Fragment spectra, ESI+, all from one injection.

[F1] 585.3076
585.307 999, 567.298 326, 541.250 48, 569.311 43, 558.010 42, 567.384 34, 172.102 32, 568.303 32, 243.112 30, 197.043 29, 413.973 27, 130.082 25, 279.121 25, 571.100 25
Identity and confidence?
Ranked ion formulas (unconfirmed): C28H50NaO9S+, score 0.23; C34H41N4O5+, score 0.12. Losses from the precursor: H2O to 567.298. RT 3.3 min.

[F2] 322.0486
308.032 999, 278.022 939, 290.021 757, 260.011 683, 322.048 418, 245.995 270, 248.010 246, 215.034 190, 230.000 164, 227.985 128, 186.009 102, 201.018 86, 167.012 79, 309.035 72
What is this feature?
Ranked ion formulas (unconfirmed): C13H12N3O5S+, score 0.62. Top candidate: [M+H]+ of C13H11N3O5S. If C13H12N3O5S+: fragment formulas: 308.032 C12H10N3O5S+, 290.021 C12H8N3O4S+, 278.022 C11H8N3O4S+, 260.011 C11H6N3O3S+, 248.010 C10H6N3O3S+, 215.034 C12H7O4+. Losses from the precursor: CH4O to 290.021. RT 1.9 min.

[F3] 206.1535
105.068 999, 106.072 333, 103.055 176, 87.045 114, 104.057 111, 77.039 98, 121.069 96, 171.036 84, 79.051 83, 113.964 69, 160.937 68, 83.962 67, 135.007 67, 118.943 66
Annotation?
Tentative composition C13H20NO+. RT 2.4 min.
Peak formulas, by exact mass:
77.039 = C6H5+
103.055 = C8H7+
105.068 = C8H9+

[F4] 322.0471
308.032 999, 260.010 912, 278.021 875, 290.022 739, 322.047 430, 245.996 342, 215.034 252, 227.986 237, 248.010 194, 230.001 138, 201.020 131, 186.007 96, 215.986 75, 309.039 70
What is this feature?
Ranked ion formulas (unconfirmed): C15H13ClNO5+, score 0.09. Losses from the precursor: CH4O to 290.022. RT 2.4 min.

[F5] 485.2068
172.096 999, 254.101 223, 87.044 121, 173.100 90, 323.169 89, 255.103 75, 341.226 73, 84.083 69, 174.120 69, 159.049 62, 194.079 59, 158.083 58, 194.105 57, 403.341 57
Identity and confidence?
By mass alone: 87.044 C4H7O2+, 84.083 C5H10N+. RT 2.9 min.

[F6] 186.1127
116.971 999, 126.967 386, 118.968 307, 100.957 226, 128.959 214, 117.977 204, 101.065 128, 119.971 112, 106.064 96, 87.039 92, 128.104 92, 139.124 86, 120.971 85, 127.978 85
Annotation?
Tentative composition C9H16NO3+. A better scan would help confirm this. Some main peaks are unassigned, so the spectrum may be mixed. RT 1.8 min.

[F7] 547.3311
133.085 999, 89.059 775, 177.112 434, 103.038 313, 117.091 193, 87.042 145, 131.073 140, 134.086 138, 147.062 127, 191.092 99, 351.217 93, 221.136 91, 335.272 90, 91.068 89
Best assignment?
[M+H]+ of C24H50O13, probably dodecaethylene glycol, OCCOCCOCCOCCOCCOCCOCCOCCOCCOCCOCCOCCO. RT 3.4 min.
Peak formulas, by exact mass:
89.059 = C4H9O2+
103.038 = C4H7O3+
117.091 = C6H13O2+
133.085 = C6H13O3+
177.112 = C8H17O4+
191.092 = C8H15O5+
221.136 = C10H21O5+
Chance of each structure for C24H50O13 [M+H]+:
dodecaethylene glycol, OCCOCCOCCOCCOCCOCCOCCOCCOCCOCCOCCOCCO 0.85
OCCOCCOCCOCCOCCOCCCCOCCOCCOCCOCCOCCOO 0.05
not listed 0.10

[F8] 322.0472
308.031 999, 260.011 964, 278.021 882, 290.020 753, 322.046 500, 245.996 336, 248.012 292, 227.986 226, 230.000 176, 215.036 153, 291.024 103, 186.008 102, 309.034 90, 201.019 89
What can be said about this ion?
Ranked ion formulas (unconfirmed): C15H13ClNO5+, score 0.08. Losses from the precursor: CH4O to 290.020. RT 3.0 min.

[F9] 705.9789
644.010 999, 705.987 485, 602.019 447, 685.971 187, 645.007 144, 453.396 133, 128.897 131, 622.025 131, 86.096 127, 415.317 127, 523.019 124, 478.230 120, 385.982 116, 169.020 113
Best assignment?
Losses from the precursor: HF to 685.971. By mass alone: 86.096 C5H12N+. RT 2.3 min.

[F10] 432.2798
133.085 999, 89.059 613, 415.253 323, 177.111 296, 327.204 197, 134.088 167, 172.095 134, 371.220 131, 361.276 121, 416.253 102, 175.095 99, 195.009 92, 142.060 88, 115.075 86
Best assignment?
Tentative composition C18H42NO10+. RT 3.1 min.
Peak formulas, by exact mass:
89.059 = C4H9O2+
115.075 = C6H11O2+
133.085 = C6H13O3+
172.095 = C8H14NO3+
175.095 = C8H15O4+
177.111 = C8H17O4+
327.204 = C14H31O8+
415.253 = C18H39O10+

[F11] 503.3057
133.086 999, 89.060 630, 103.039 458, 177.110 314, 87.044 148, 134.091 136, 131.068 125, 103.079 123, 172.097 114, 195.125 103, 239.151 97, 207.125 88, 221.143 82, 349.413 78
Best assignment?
[M+H]+ of C22H46O12, probably undecaethylene glycol, OCCOCCOCCOCCOCCOCCOCCOCCOCCOCCOCCO. RT 3.3 min.
Peak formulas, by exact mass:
87.044 = C4H7O2+
89.060 = C4H9O2+
103.039 = C4H7O3+
133.086 = C6H13O3+
207.125 = C9H19O5+
239.151 = C10H23O6+
Chance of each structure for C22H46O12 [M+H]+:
undecaethylene glycol, OCCOCCOCCOCCOCCOCCOCCOCCOCCOCCOCCO 0.85
not listed 0.15

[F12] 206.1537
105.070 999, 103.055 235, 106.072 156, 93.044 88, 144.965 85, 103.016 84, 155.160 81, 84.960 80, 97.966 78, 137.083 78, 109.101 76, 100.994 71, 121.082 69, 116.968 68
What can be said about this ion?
Tentative composition C13H20NO+. RT 3.0 min.
Peak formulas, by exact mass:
103.055 = C8H7+
105.070 = C8H9+
109.101 = C8H13+

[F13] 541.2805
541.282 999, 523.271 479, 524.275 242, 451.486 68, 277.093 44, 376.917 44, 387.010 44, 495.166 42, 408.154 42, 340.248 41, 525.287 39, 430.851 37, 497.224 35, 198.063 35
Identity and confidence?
Ranked ion formulas (unconfirmed): C32H37N4O4+, score 0.16. Losses from the precursor: H2O to 523.271. RT 3.2 min.

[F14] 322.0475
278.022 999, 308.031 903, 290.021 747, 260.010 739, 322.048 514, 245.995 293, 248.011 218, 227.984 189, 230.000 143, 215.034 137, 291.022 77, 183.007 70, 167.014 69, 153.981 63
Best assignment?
Ranked ion formulas (unconfirmed): C13H12N3O5S+, score 0.12. Losses from the precursor: CH4O to 290.021. RT 3.5 min.

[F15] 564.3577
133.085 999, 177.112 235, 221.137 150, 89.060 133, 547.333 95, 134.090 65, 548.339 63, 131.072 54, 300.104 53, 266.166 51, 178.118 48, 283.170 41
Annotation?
[M+NH4]+ of C24H50O13, probably dodecaethylene glycol, OCCOCCOCCOCCOCCOCCOCCOCCOCCOCCOCCOCCO. RT 3.4 min.
Peak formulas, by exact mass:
89.060 = C4H9O2+
131.072 = C6H11O3+
133.085 = C6H13O3+
177.112 = C8H17O4+
221.137 = C10H21O5+
283.170 = C19H23O2+
547.333 = C24H51O13+
Chance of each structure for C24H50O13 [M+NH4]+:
dodecaethylene glycol, OCCOCCOCCOCCOCCOCCOCCOCCOCCOCCOCCOCCO 0.90
not listed 0.10

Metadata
Source given for the study: environmental samples
Instrument: maXis
Preparation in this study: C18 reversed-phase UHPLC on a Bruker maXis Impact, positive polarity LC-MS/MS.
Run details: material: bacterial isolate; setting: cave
Dataset: Cave Bacteria Metabolic Profiling
Tags: Cave Bacteria
